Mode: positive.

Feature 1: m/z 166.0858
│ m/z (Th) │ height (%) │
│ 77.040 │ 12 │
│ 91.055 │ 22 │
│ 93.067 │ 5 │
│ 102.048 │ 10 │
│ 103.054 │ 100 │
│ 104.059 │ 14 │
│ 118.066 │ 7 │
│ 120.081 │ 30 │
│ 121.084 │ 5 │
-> C9H12NO2+; most likely C9H11NO2 as [M+H]+. No structure assigned. A better scan would help confirm this. Estimated probability 0.77. Retention time: 1.0 min.
Annotated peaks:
  103.054: C8H7+ loss of CH5NO2
  118.066: C8H8N+ loss of CH4O2
  120.081: C8H10N+ loss of CH2O2
Chance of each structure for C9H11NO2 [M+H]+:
  Phenylalanine, NC(Cc1ccccc1)C(=O)O 26%
  none of these 74%

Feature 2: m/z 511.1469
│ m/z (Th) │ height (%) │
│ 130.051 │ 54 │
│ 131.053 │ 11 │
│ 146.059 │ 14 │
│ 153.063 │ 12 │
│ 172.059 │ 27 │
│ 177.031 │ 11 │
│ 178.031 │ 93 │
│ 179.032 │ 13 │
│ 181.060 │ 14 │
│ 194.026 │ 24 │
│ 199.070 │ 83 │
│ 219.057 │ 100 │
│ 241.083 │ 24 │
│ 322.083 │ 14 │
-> No confident formula. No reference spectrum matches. Retention time: 3.0 min.

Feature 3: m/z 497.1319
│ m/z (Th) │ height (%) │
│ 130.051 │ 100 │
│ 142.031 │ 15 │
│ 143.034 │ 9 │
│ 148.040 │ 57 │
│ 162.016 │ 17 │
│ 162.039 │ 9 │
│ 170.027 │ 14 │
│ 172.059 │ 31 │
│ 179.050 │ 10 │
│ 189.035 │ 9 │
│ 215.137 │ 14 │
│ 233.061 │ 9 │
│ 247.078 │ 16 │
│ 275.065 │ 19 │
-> Best ion formula, uncertain: C20H25N4O9S+. Estimated probability 0.59. Retention time: 3.3 min.
Annotated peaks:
  142.031: C6H8NOS+
  143.034: C6H7O4+
  148.040: C8H6NO2+
  162.039: C5H8NO5+
  170.027: C7H8NO2S+
  172.059: C5H8N4O3+•
  189.035: C2H9N2O8+
  233.061: C4H13N2O9+
  247.078: C14H15O2S+
Chance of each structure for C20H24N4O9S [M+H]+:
  1-Nitro-5-glutathionyl-6-hydroxy-5,6-dihydronaphthalene, NC(CCC(=O)NC(CSC1c2cccc([N+](=O)[O-])c2C=CC1O)C(=O)NCC(=O)O)C(=O)O 16%
  1-Nitro-5-hydroxy-6-glutathionyl-5,6-dihydronaphthalene, NC(CCC(=O)NC(CSC1C=Cc2c(cccc2[N+](=O)[O-])C1O)C(=O)NCC(=O)O)C(=O)O 12%
  1-Nitro-7-hydroxy-8-glutathionyl-7,8-dihydronaphthalene, NC(CCC(=O)NC(CSC1c2c(cccc2[N+](=O)[O-])C=CC1O)C(=O)NCC(=O)O)C(=O)O 10%
  1-Nitro-7-glutathionyl-8-hydroxy-7,8-dihydronaphthalene, NC(CCC(=O)NC(CSC1C=Cc2cccc([N+](=O)[O-])c2C1O)C(=O)NCC(=O)O)C(=O)O 5%
  none of these 57%

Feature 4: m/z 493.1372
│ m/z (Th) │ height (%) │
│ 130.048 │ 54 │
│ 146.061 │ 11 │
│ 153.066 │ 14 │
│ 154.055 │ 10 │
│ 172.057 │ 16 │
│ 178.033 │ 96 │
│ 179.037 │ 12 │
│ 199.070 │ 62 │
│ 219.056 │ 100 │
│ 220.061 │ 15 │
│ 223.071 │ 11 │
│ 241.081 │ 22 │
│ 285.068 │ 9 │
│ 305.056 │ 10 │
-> C21H25N4O8S+; most likely C21H24N4O8S as [M+H]+. No structure assigned. Estimated probability 0.84. Retention time: 3.4 min.
Annotated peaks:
  153.066: C7H9N2O2+
  154.055: C7H10N2S+•
  199.070: C8H11N2O4+
  223.071: C10H11N2O4+
  241.081: C10H13N2O5+
  285.068: C15H13N2O2S+
  305.056: C11H15NO7S+•
Chance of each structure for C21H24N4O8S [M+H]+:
  CC(=O)NC(CCC(=O)NC(CSc1cc(O)cc2cccnc12)C(=O)NCC(=O)O)C(=O)O (in silico) 20%
  none of these 80%

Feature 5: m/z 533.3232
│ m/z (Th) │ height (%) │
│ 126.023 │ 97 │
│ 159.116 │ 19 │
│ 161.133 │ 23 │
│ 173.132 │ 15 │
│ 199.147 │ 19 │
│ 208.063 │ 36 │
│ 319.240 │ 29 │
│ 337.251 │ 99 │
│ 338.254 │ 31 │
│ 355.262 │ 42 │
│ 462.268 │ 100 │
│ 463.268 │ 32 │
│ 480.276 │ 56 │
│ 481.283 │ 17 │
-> Tentatively taurohyocholic acid, CC(CCC(=O)NCCS(=O)(=O)O)C1CCC2C3C(O)C(O)C4CC(O)CCC4(C)C3CCC12C (C26H45NO7S, [M+NH4]+). Likely class: Steroids and steroid derivatives. Estimated probability 0.67. Retention time: 4.1 min.
Annotated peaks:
  159.116: C12H15+
  161.133: C12H17+
  173.132: C13H17+
  199.147: C15H19+
  208.063: C7H14NO4S+
  355.262: C24H35O2+
  462.268: C26H40NO4S+ loss of H9NO3
  480.276: C26H42NO5S+ loss of 2 H2O + NH3
  481.283: C26H43NO5S+•
Chance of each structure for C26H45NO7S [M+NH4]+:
  taurohyocholic acid, CC(CCC(=O)NCCS(=O)(=O)O)C1CCC2C3C(O)C(O)C4CC(O)CCC4(C)C3CCC12C 67%
  CC(CCC(=O)NCCS(=O)(=O)O)C1CCC2C3(O)CCC4CC(O)CCC4(C)C3CC(O)C12C 5%
  none of these 28%

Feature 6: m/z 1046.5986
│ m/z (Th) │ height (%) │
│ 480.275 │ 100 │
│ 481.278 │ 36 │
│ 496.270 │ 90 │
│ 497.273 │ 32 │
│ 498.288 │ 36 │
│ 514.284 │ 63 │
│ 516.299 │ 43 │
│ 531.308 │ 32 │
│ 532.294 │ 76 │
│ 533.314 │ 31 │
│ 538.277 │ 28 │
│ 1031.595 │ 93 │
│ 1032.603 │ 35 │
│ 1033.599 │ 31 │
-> No confident formula. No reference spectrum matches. Retention time: 4.3 min.

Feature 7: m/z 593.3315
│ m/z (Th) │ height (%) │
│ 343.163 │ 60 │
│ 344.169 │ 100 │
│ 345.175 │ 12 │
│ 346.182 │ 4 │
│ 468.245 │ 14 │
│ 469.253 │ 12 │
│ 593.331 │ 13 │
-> C33H45N4O6+; most likely C33H44N4O6 as [M+H]+. No structure assigned. Likely class: Tetrapyrroles and derivatives. Estimated probability 0.72. Retention time: 4.6 min.
Annotated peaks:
  343.163: C19H23N2O4+
  344.169: C14H24N4O6+•
  593.331: C33H45N4O6+ precursor
Chance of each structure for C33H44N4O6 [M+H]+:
  CCC1=C(C)C(Cc2[nH]c(C=C3N=C(CC4NC(=O)C(C)C4CC)C(C)=C3CCC(=O)O)c(CCC(=O)O)c2C)NC1=O (in silico) 16%
  none of these 84%

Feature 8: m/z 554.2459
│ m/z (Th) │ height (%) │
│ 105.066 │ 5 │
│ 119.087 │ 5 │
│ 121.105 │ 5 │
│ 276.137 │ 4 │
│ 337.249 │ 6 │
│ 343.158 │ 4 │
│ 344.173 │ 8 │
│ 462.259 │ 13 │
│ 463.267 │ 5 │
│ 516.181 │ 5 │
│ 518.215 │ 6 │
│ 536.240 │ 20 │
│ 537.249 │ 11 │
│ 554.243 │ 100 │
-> Fragments with one fitting formula: 105.066 C3H9N2O2+. No confident formula. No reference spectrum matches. Retention time: 4.6 min.

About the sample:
Organism: Mus musculus
Mass spectrometer: maXis 4G
Treatment: glycocholic acid gavage
Extract: methanol-water (7:3)
Material: gallbladder
Dataset: Bile acids gavage experiment
Repository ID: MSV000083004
